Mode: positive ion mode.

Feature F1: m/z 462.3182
vs (>50%): 311.295 [C20H39O2+]. s (15-50%): 312.301. m (4-15%): 81.071 [C6H9+] 87.012 89.063 95.087 97.101 [C7H13+] 109.095 111.121 119.064 121.102 133.085 140.053 148.976 166.091 166.170 171.138 [C10H19O2+] 172.141 177.112 183.120 201.166 220.122 224.069 [C14H10NO2+] 227.205 232.126 233.054 237.168 [C11H25O5+] 267.272 307.079 313.303 339.261 378.102 381.344 421.245 430.097 460.379.
Result: Best ion formula, uncertain: C27H44NO5+. This scan alone may not settle the call. Estimated probability 0.80. tR 8.0 min.
Possible structures for C27H40O5 [M+NH4]+ (probability): CC1COC2(OC3CC4C5CC(=O)C6CC(O)CCC6(C)C5CCC4(C)C3C2C)C(=O)C1: 0.04; CC1CCC2(OC1)OC1CC3C4CCC5CC(O)CCC5(C)C4C(=O)C(=O)C3(C)C1C2C: 0.04; CC1COC2(OC3CC4C5CCC6CC(O)CCC6(C)C5CC(=O)C4(C)C3C2C)C(=O)C1: 0.03; something else: 0.89

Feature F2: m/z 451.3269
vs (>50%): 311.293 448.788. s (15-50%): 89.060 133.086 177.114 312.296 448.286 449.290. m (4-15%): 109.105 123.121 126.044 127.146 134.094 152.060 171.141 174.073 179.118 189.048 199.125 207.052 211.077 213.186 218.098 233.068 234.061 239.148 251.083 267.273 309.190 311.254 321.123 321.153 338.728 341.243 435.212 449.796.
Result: By mass alone: 133.086 C6H13O3+, 89.060 C4H9O2+. Commonly read as 133.086 (polyethylene glycol unit), 89.060 (polyethylene glycol unit), though other structures fit. tR 8.0 min.

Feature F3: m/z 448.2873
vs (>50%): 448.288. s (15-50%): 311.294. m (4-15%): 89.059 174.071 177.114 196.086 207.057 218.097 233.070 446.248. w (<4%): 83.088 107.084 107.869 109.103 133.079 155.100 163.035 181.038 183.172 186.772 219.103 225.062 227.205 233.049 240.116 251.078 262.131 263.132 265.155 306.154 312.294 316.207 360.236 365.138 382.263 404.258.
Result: By mass alone: 89.059 C4H9O2+. Commonly read as 89.059 (polyethylene glycol unit), though other structures fit. tR 8.0 min.

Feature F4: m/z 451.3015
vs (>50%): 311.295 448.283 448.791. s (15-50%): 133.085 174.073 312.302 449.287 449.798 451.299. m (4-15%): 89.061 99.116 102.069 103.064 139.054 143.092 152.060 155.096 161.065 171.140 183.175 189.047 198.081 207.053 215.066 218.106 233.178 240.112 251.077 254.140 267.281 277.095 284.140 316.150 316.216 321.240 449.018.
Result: Best ion formula, uncertain: C24H44NaO6+. Another ion of the same compound would help confirm this. tR 8.0 min.

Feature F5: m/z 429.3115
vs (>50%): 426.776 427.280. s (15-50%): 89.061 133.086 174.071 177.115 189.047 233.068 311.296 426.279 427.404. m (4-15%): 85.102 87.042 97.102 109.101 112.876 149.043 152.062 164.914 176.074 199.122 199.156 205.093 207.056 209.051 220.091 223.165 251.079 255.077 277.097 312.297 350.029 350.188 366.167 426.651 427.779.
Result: By mass alone: 133.086 C6H13O3+, 109.101 C8H13+, 85.102 C6H13+. Commonly read as 133.086 (polyethylene glycol unit), though other structures fit. tR 8.0 min.

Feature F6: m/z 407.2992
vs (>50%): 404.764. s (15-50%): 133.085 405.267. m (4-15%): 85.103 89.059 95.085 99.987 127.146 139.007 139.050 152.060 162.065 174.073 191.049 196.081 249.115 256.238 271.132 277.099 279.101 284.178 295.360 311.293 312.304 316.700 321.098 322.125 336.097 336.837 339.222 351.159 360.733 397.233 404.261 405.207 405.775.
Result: Best ion formula, uncertain: C21H43O7+. This scan alone may not settle the call. Some main peaks are unassigned, so the spectrum may be mixed. tR 8.0 min.

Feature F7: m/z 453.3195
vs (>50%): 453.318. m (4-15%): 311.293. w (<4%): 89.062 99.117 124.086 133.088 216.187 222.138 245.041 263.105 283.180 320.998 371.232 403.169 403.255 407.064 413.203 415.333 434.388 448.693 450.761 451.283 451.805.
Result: Best ion formula, uncertain: C26H45O6+. This scan alone may not settle the call. tR 8.0 min.

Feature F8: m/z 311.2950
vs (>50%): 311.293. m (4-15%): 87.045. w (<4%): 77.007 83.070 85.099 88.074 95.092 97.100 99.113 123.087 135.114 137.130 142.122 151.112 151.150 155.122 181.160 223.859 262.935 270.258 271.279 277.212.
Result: Likely formula C20H38O2 ([M+H]+, ion C20H39O2+). tR 8.1 min.

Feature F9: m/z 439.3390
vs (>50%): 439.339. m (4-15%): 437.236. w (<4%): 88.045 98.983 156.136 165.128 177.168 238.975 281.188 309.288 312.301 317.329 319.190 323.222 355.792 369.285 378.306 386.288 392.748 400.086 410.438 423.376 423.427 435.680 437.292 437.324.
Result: Best ion formula, uncertain: C24H48NaO5+. Another ion of the same compound would help confirm this. tR 8.2 min.

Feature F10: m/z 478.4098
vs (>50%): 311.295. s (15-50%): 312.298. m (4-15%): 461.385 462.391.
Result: Composition C26H56NO6+; not identified further. Some main peaks are unassigned, so the spectrum may be mixed. tR 8.2 min.

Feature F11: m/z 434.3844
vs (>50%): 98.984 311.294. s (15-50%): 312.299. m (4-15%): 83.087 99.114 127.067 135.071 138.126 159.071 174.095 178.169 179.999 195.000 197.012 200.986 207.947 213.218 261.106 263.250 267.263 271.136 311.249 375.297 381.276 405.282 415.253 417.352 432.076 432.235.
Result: Composition C24H52NO5+; not identified further. Some main peaks are unassigned, so the spectrum may be mixed. tR 8.2 min.

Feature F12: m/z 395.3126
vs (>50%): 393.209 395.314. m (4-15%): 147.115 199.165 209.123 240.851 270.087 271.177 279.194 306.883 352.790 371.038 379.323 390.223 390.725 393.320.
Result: Best ion formula, uncertain: C24H43O4+. This scan alone may not settle the call. tR 8.3 min.

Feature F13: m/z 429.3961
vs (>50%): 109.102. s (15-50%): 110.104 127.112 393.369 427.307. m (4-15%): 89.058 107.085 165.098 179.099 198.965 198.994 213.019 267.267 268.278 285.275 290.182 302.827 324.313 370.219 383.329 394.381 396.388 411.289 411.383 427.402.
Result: Best ion formula, uncertain: C26H53O4+. This scan alone may not settle the call. tR 8.4 min.

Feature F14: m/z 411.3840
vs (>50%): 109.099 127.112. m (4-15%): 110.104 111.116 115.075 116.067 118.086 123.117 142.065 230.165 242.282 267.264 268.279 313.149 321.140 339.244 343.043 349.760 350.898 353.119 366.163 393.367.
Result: Likely formula C26H50O3 ([M+H]+, ion C26H51O3+). Some main peaks are unassigned, so the spectrum may be mixed. tR 8.4 min.

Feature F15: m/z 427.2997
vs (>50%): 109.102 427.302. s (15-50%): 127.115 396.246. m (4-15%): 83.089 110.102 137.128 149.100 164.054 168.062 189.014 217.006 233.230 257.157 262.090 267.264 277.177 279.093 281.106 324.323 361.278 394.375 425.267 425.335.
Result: Best ion formula, uncertain: C31H39O+. tR 8.4 min.

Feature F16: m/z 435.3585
vs (>50%): 98.984 [H4O4P+]. s (15-50%): 433.298. m (4-15%): 85.100 [C6H13+] 99.080 [C6H11O+] 99.123 107.967 109.095 115.075 135.109 136.088 177.128 [C12H17O+] 179.998 184.998 194.990 195.991 196.972 197.011 210.991 229.005 250.111 267.183 268.174 281.109 283.084 311.293 321.119 322.996 342.259 343.952 413.435.
Result: Tentatively Tris(2-ethylhexyl)phosphate, CCCCC(CC)COP(=O)(OCC(CC)CCCC)OCC(CC)CCCC or a related isomer (C24H51O4P, [M+H]+). Class: Organic phosphoric acids and derivatives. Estimated probability 0.55. tR 8.4 min.
Possible structures for C24H51O4P [M+H]+ (probability): Tris(2-ethylhexyl)phosphate, CCCCC(CC)COP(=O)(OCC(CC)CCCC)OCC(CC)CCCC: 0.34; didodecyl hydrogen phosphate, CCCCCCCCCCCCOP(=O)(O)OCCCCCCCCCCCC: 0.06; trioctyl phosphate, CCCCCCCCOP(=O)(OCCCCCCCC)OCCCCCCCC: 0.04; something else: 0.56

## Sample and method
Source: Homo sapiens
Mass spectrometer: maXis
Study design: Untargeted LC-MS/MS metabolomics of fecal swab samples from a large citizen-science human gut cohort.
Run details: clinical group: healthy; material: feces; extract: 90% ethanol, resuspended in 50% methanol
Dataset: AmericanGut3K dataset
Repository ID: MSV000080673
